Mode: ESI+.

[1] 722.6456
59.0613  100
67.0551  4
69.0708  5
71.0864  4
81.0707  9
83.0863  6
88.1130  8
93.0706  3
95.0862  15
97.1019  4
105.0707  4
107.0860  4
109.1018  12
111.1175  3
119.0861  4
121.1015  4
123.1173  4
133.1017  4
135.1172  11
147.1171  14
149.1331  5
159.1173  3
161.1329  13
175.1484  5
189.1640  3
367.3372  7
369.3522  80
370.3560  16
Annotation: Low-mass fragments fit 161.1329 C12H17+, 149.1331 C11H17+, 147.1171 C11H15+, 135.1172 C10H15+, 109.1018 C8H13+, 95.0862 C7H11+, 88.1130 C5H14N+, 83.0863 C6H11+, 81.0707 C6H9+, 69.0708 C5H9+, 59.0613 C2H7N2+. No confident formula. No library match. It comes off at 738 s.

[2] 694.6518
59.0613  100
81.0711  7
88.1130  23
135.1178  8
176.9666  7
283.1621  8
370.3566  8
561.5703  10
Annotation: Best ion formula, uncertain: C47H84NO2+. This scan alone may not settle the call. Some main peaks are unassigned, so the spectrum may be mixed. It comes off at 820 s.

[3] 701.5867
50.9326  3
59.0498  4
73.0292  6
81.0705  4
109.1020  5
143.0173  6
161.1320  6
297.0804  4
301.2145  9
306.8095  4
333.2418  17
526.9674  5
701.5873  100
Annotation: Low-mass fragments fit 109.1020 C8H13+, 81.0705 C6H9+, 73.0292 C3H5O2+, 59.0498 C3H7O+. No confident formula. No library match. It comes off at 821 s.

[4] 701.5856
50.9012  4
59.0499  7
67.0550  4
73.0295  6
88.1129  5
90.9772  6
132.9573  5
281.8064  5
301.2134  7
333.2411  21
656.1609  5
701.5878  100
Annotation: Low-mass fragments fit 88.1129 C5H14N+, 73.0295 C3H5O2+, 67.0550 C5H7+, 59.0499 C3H7O+. No confident formula. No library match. It comes off at 895 s.

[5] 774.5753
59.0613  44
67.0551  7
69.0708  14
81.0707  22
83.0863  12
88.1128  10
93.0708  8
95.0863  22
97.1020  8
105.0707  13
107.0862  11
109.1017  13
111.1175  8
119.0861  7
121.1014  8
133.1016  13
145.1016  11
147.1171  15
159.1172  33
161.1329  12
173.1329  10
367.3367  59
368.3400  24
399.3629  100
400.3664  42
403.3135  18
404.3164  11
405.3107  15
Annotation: Low-mass fragments fit 173.1329 C13H17+, 161.1329 C12H17+, 159.1172 C12H15+, 147.1171 C11H15+, 145.1016 C11H13+, 133.1016 C10H13+, 121.1014 C9H13+, 119.0861 C9H11+, 111.1175 C8H15+, 109.1017 C8H13+, 107.0862 C8H11+, 105.0707 C8H9+, 97.1020 C7H13+, 95.0863 C7H11+, 93.0708 C7H9+, 88.1128 C5H14N+, 83.0863 C6H11+, 81.0707 C6H9+, 69.0708 C5H9+, 67.0551 C5H7+, 59.0613 C2H7N2+. No confident formula. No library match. It comes off at 739 s.

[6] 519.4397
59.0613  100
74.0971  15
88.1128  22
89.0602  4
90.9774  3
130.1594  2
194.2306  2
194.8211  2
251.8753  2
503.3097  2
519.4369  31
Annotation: Ion formula C31H60NaO4+; adduct and structure open. This ion alone may not settle the call. Some main peaks are unassigned, so the spectrum may be mixed. It comes off at 990 s.

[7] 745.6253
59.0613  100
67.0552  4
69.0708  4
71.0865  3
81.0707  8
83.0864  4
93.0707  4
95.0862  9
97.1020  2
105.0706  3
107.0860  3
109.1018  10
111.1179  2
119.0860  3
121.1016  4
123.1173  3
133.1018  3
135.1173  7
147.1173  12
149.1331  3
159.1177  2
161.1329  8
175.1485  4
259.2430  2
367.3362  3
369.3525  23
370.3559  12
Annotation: Low-mass fragments fit 161.1329 C12H17+, 147.1173 C11H15+, 135.1173 C10H15+, 109.1018 C8H13+, 95.0862 C7H11+, 81.0707 C6H9+, 59.0613 C2H7N2+. No confident formula. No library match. It comes off at 738 s.

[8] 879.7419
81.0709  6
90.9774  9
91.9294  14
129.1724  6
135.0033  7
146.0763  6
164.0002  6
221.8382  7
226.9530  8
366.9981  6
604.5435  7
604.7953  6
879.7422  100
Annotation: Best ion formula, uncertain: C57H99O6+. This scan alone may not settle the call. It comes off at 995 s.

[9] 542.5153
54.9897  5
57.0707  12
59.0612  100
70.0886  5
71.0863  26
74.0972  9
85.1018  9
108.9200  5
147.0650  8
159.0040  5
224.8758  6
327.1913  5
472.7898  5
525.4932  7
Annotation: Low-mass fragments fit 85.1018 C6H13+, 74.0972 C4H12N+, 71.0863 C5H11+, 59.0612 C2H7N2+, 57.0707 C4H9+. No confident formula. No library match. It comes off at 1043 s.

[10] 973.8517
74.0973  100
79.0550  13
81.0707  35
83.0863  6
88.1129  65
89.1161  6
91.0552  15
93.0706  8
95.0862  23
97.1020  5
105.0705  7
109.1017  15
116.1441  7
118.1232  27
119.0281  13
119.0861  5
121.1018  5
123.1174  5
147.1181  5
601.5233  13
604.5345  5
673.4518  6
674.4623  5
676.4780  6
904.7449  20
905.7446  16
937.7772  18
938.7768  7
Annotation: Low-mass fragments fit 123.1174 C9H15+, 119.0861 C9H11+, 118.1232 C6H16NO+, 116.1441 C7H18N+, 109.1017 C8H13+, 105.0705 C8H9+, 97.1020 C7H13+, 95.0862 C7H11+, 93.0706 C7H9+, 91.0552 C7H7+, 88.1129 C5H14N+, 83.0863 C6H11+, 81.0707 C6H9+, 79.0550 C6H7+, 74.0973 C4H12N+. No confident formula. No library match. It comes off at 765 s.

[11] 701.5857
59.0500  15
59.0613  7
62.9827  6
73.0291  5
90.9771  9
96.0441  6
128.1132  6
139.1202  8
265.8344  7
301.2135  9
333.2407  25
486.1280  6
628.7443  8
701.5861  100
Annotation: Low-mass fragments fit 73.0291 C3H5O2+, 59.0613 C2H7N2+, 59.0500 C3H7O+. No confident formula. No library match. It comes off at 927 s.

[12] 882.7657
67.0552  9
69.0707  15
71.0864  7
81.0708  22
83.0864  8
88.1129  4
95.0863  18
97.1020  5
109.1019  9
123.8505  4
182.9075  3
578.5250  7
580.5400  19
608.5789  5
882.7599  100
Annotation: Best ion formula, uncertain: C55H102NaO6+. It comes off at 827 s.

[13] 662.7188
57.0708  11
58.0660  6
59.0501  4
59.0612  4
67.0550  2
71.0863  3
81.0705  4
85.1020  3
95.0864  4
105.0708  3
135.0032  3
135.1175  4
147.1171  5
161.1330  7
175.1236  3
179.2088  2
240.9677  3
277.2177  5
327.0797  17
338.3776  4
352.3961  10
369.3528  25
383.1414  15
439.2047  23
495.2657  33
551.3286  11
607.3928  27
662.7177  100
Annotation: Ion C45H92NO+, likely [M+H]+ of C45H91NO; structure open. It comes off at 843 s.

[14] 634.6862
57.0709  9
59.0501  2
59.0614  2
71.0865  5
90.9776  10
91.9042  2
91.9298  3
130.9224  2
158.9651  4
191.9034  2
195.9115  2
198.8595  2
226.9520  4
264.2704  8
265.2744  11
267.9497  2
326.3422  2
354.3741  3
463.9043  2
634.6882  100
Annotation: Low-mass fragments fit 71.0865 C5H11+, 59.0614 C2H7N2+, 59.0501 C3H7O+, 57.0709 C4H9+. No confident formula. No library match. It comes off at 800 s.

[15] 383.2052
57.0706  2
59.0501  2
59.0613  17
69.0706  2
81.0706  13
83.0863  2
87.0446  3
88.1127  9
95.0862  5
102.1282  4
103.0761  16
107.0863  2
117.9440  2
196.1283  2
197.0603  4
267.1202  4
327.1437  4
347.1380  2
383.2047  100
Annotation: Best ion formula, uncertain: C18H32NaO7+. It comes off at 819 s.
Fragment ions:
m/z 383.2047 C18H32NaO7+ precursor
m/z 327.1437 C14H24NaO7+ loss of C4H8
m/z 267.1202 C12H20NaO5+
m/z 107.0863 C8H11+
m/z 103.0761 C5H11O2+
m/z 95.0862 C7H11+
m/z 87.0446 C4H7O2+
m/z 83.0863 C6H11+
m/z 81.0706 C6H9+
m/z 69.0706 C5H9+
m/z 59.0501 C3H7O+
m/z 57.0706 C4H9+

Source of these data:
Species: Homo sapiens
Run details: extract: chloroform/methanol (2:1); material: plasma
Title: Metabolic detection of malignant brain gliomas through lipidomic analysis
